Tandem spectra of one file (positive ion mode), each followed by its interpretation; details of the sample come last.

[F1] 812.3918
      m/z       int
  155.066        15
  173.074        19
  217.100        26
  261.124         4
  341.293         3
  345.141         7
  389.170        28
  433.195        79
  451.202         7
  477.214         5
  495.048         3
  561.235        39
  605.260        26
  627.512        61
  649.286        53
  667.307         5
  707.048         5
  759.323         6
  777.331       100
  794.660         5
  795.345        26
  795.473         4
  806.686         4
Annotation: Ion formula probably C36H62NO19+. This scan alone may not settle the call. Eluted at 22 s.

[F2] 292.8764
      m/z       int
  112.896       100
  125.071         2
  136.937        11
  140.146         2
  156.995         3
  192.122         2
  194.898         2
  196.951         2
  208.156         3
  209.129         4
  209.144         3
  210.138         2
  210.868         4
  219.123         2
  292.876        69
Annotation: Probably not a sample metabolite as such: salt cluster ion, C2H6O6ClPNaK2+. (p = 0.95). Eluted at 28 s.

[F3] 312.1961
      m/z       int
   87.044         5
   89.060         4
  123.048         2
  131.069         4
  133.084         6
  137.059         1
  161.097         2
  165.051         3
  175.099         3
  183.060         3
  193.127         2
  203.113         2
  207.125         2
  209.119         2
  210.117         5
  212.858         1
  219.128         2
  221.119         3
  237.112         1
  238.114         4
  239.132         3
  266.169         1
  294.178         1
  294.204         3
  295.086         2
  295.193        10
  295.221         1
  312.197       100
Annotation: Ion formula probably C20H26NO2+. This spectrum alone may not be enough to confirm it. Eluted at 28 s.

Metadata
Species: Mus musculus
Time: 24 weeks of age
Treatment: high-fat diet
Strain: C57BL/6
Material: dorsal root ganglia
Dataset: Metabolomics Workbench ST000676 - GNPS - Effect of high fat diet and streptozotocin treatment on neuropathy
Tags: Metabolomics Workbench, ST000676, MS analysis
